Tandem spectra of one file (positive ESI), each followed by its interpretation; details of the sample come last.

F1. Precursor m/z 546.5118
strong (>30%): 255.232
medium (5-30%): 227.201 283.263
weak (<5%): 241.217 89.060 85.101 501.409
C32H68NO5+; most likely C32H64O5 as [M+NH4]+. No structure assigned. Confidence 0.88. RT = 367 s.
Ranked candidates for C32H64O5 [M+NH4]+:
  0.11 2-[2-(2-tetradecoxyethoxy)ethoxy]ethyl dodecanoate, CCCCCCCCCCCCCCOCCOCCOCCOC(=O)CCCCCCCCCCC
  0.08 CCCCCCCCCCCCCC(=O)OCCOCCOCCOCCCCCCCCCCCC (in silico)
  0.04 CCCCCCCCCCCCCCCCCCCCCCCCCC(=O)OCCOCCOCCO (in silico)
  0.77 none of these
Assigned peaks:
  m/z 283.263 C18H35O2+
  m/z 255.232 C16H31O2+
  m/z 241.217 C15H29O2+
  m/z 227.201 C14H27O2+

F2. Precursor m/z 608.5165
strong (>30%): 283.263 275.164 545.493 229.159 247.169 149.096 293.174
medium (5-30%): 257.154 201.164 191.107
No formula scored well. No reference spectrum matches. RT = 368 s

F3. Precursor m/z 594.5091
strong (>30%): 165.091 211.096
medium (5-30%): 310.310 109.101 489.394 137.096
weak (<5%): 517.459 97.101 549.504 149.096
Ranked ion formulas (unconfirmed): C36H68NO5+, score 0.54. The first would be C36H64O5 as [M+NH4]+. If C36H68NO5+: main product ions: 517.459 C34H61O3+, 310.310 C20H40NO+, 211.096 C11H15O4+, 165.091 C10H13O2+, 137.096 C9H13O+, 109.101 C8H13+, 97.101 C7H13+. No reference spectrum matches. RT = 371 s

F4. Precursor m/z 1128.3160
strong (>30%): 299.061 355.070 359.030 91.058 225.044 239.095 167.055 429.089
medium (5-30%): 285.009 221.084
Reads as siloxane background ion. Confidence 0.95. RT = 372 s

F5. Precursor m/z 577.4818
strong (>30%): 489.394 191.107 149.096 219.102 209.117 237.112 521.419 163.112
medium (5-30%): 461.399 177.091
Neutral losses: C4H8 to 521.419. Ranked ion formulas (unconfirmed): C36H65O5+, score 0.46. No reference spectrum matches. RT = 373 s

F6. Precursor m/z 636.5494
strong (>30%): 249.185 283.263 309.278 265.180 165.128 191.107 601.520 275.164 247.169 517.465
No formula scored well. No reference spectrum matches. RT = 373 s

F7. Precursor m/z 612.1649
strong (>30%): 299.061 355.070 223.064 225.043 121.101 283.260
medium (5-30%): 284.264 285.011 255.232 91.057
Reads as siloxane background ion. Confidence 0.95. RT = 376 s

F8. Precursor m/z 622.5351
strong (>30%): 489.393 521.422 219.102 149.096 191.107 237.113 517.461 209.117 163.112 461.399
No formula scored well. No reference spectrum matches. RT = 376 s

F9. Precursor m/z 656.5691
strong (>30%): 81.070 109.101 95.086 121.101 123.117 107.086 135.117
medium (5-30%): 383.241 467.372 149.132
Fragments with one fitting formula: 149.132 C11H17+, 135.117 C10H15+, 123.117 C9H15+, 121.101 C9H13+, 109.101 C8H13+, 107.086 C8H11+, 95.086 C7H11+, 81.070 C6H9+. No formula scored well. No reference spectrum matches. RT = 376 s

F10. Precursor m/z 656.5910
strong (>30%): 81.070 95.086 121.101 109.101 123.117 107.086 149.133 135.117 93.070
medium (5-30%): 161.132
Fragments with one fitting formula: 161.132 C12H17+, 149.133 C11H17+, 135.117 C10H15+, 123.117 C9H15+, 121.101 C9H13+, 109.101 C8H13+, 107.086 C8H11+, 95.086 C7H11+, 93.070 C7H9+, 81.070 C6H9+. No formula scored well. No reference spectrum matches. RT = 381 s

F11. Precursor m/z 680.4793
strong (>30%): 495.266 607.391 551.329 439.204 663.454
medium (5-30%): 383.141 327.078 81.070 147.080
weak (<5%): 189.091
Likely Tris(2,4-di-tert-butylphenyl)phosphate, CC(C)(C)c1ccc(OP(=O)(Oc2ccc(C(C)(C)C)cc2C(C)(C)C)Oc2ccc(C(C)(C)C)cc2C(C)(C)C)c(C(C)(C)C)c1 (C42H63O4P, [M+NH4]+). Confidence 0.82. RT = 381 s.
Ranked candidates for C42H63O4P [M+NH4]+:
  0.82 Tris(2,4-di-tert-butylphenyl)phosphate, CC(C)(C)c1ccc(OP(=O)(Oc2ccc(C(C)(C)C)cc2C(C)(C)C)Oc2ccc(C(C)(C)C)cc2C(C)(C)C)c(C(C)(C)C)c1
  0.18 none of these
Assigned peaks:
  m/z 663.454 C42H64O4P+ loss of NH3
  m/z 607.391 C38H56O4P+ loss of C4H11N
  m/z 551.329 C34H48O4P+
  m/z 495.266 C30H40O4P+
  m/z 439.204 C26H32O4P+
  m/z 383.141 C22H24O4P+
  m/z 327.078 C18H16O4P+
  m/z 147.080 C10H11O+
  m/z 81.070 C6H9+

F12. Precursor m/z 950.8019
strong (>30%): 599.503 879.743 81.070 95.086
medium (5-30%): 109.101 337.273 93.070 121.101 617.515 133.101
Tentative composition C57H108NO9+. Confidence 0.75. RT = 383 s.
Assigned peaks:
  m/z 879.743 C57H99O6+ loss of H9NO3
  m/z 617.515 C39H69O5+
  m/z 337.273 C21H37O3+
  m/z 133.101 C10H13+
  m/z 121.101 C9H13+
  m/z 109.101 C8H13+
  m/z 95.086 C7H11+
  m/z 93.070 C7H9+
  m/z 81.070 C6H9+

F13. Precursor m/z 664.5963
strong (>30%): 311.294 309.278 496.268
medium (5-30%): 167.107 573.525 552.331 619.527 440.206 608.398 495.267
No formula scored well. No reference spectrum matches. RT = 384 s

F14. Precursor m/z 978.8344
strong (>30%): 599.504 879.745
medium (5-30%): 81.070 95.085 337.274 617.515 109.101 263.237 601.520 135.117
Fragments with one fitting formula: 135.117 C10H15+, 109.101 C8H13+, 95.085 C7H11+, 81.070 C6H9+. No formula scored well. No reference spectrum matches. RT = 384 s

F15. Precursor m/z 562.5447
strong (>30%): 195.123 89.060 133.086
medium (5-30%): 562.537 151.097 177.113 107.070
Fragments with one fitting formula: 107.070 C4H11O3+, 89.060 C4H9O2+. No formula scored well. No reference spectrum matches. RT = 386 s

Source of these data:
MS platform: Q-Exactive
Study design: Non-targeted MS/MS profiling of extracts from Amycolatopsis cell cultures, with blank runs included.
Method: Q-Exactive LC-MS/MS
Run type: blank
Dataset: Amycolatopsis Extracts
